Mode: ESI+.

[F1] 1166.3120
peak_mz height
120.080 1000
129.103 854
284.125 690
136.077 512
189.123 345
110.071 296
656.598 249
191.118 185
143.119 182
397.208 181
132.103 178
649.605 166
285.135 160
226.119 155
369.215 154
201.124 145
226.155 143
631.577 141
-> Unknown. Retention time: 6.5 min.

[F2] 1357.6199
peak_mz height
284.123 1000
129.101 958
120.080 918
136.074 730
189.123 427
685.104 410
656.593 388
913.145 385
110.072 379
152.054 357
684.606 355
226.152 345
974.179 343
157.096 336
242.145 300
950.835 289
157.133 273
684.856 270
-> Not annotated. Retention time: 6.8 min.

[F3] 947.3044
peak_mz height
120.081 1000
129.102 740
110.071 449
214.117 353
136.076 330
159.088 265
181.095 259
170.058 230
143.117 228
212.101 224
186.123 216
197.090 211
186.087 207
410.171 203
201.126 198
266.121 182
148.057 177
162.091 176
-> Small ions: 136.076 C8H10NO+. Often a marker: 136.076 (tyrosine immonium); isomers are possible. Retention time: 5.9 min.

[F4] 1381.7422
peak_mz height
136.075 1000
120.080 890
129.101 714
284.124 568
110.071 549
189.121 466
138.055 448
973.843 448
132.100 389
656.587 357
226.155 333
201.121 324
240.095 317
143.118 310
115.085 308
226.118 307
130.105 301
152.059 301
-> Small ions: 115.085 C5H11N2O+. Retention time: 6.8 min.

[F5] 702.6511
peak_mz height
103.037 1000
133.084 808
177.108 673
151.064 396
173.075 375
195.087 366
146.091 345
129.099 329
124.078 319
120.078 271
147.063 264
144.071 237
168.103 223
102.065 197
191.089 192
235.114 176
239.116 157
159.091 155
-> Small ions: 159.091 C10H11N2+, 102.065 C3H8N3O+. Often a marker: 159.091 (tryptophan immonium); isomers are possible. Retention time: 6.1 min.

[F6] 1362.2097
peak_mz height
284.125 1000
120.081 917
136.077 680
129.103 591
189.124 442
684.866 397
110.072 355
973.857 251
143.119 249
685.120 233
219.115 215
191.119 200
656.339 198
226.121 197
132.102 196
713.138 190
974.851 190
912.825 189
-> Small ions: 132.102 C6H14NO2+. Retention time: 6.5 min.

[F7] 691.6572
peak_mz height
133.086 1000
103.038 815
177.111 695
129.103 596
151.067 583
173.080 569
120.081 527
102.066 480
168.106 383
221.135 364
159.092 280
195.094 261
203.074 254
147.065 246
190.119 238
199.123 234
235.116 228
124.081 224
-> Small ions: 133.086 C6H13O3+, 103.038 C4H7O3+. Often a marker: 133.086 (polyethylene glycol unit); isomers are possible. Retention time: 6.1 min.

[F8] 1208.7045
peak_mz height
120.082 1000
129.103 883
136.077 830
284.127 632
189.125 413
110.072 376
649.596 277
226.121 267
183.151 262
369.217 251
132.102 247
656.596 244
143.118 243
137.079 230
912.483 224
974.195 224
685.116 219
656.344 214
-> Unassigned. Retention time: 6.5 min.

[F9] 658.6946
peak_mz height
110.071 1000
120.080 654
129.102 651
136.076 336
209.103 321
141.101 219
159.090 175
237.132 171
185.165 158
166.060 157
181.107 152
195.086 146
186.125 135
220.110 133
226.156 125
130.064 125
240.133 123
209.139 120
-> No confident match or formula. Retention time: 6.7 min.

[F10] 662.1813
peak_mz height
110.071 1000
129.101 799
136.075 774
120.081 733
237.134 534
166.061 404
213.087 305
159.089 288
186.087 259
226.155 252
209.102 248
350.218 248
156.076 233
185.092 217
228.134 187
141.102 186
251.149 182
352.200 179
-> Not annotated. Retention time: 6.8 min.

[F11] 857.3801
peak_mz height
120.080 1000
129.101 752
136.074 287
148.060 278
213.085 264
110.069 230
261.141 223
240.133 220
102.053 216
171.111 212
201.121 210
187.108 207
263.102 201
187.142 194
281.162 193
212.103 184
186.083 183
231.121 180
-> Unassigned. Retention time: 5.9 min.

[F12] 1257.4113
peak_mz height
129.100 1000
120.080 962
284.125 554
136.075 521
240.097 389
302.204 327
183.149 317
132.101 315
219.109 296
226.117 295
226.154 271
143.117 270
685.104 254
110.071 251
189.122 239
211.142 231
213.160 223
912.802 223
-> No annotation. Retention time: 6.8 min.

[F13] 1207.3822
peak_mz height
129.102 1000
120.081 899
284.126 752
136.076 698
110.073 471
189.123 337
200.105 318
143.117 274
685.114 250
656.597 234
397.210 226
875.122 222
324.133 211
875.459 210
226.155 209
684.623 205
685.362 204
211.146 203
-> Small ions: 136.076 C8H10NO+. Often a marker: 136.076 (tyrosine immonium); isomers are possible. Retention time: 6.5 min.

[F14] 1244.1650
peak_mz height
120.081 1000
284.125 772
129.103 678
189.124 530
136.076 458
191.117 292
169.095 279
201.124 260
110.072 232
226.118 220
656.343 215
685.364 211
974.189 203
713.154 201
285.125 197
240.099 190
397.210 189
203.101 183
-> Small ions: 136.076 C8H10NO+. Often a marker: 136.076 (tyrosine immonium); isomers are possible. Retention time: 6.5 min.

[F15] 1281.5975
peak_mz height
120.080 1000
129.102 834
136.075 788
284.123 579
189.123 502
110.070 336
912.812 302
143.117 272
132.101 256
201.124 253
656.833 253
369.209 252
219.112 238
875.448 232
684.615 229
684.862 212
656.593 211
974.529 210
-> Small ions: 110.070 C5H8N3+. Often a marker: 110.070 (histidine immonium); isomers are possible. Retention time: 6.5 min.

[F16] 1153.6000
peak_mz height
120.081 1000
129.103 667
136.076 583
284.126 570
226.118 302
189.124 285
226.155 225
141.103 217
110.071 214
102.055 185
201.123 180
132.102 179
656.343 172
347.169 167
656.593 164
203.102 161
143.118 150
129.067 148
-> Small ions: 143.118 C7H15N2O+, 141.103 C7H13N2O+, 136.076 C8H10NO+, 132.102 C6H14NO2+, 102.055 C4H8NO2+. Often a marker: 136.076 (tyrosine immonium); isomers are possible. Retention time: 6.5 min.

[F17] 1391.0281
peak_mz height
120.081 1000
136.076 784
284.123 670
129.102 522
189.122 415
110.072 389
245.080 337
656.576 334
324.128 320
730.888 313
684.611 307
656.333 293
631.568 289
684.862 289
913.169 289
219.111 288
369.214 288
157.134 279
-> Small ions: 136.076 C8H10NO+. Often a marker: 136.076 (tyrosine immonium); isomers are possible. Retention time: 6.9 min.

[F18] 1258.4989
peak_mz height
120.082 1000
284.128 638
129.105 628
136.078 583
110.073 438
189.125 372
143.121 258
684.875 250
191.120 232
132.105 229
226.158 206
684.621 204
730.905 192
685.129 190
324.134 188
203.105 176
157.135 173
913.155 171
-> Not annotated. Retention time: 6.4 min.

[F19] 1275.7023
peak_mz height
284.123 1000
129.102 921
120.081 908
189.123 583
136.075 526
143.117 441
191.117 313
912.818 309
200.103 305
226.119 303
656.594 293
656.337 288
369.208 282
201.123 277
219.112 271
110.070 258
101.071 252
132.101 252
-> Small ions: 110.070 C5H8N3+, 101.071 C4H9N2O+. Often a marker: 110.070 (histidine immonium); isomers are possible. Retention time: 6.5 min.

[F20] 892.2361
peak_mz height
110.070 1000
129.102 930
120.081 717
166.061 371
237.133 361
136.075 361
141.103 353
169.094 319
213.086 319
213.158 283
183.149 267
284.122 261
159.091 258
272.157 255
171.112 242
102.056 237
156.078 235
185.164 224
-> Small ions: 159.091 C10H11N2+, 141.103 C7H13N2O+, 102.056 C4H8NO2+. Often a marker: 159.091 (tryptophan immonium); isomers are possible. Retention time: 6.8 min.

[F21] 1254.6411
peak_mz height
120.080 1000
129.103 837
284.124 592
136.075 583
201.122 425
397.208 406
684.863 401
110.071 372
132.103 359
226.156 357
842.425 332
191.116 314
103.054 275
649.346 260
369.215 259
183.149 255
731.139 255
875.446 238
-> Small ions: 103.054 C8H7+. Retention time: 6.8 min.

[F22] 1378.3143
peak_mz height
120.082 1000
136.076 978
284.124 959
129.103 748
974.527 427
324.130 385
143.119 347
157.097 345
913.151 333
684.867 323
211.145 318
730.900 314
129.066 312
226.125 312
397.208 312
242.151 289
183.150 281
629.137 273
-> Small ions: 143.119 C7H15N2O+, 136.076 C8H10NO+. Often a marker: 136.076 (tyrosine immonium); isomers are possible. Retention time: 6.5 min.

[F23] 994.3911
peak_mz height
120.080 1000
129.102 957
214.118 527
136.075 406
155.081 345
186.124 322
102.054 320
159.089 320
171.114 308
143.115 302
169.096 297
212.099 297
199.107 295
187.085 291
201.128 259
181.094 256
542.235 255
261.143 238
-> Small ions: 102.054 C4H8NO2+. Retention time: 6.0 min.

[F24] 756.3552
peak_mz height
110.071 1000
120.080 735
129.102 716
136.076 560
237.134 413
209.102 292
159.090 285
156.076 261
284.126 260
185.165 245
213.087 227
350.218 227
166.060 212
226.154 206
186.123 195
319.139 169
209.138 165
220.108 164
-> Small ions: 156.076 C6H10N3O2+, 136.076 C8H10NO+. Often a marker: 136.076 (tyrosine immonium); isomers are possible. Retention time: 6.7 min.

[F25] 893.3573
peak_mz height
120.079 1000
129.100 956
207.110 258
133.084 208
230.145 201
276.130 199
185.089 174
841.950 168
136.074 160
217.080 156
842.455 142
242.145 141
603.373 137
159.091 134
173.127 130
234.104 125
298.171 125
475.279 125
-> No annotation. Retention time: 6.4 min.

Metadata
Species: Homo sapiens
Instrument: maXis
Study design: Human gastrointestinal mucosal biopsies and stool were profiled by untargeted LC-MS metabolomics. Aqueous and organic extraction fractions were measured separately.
Method: aqueous extract, maXis
Material: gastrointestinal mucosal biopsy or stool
Dataset: Human dataset
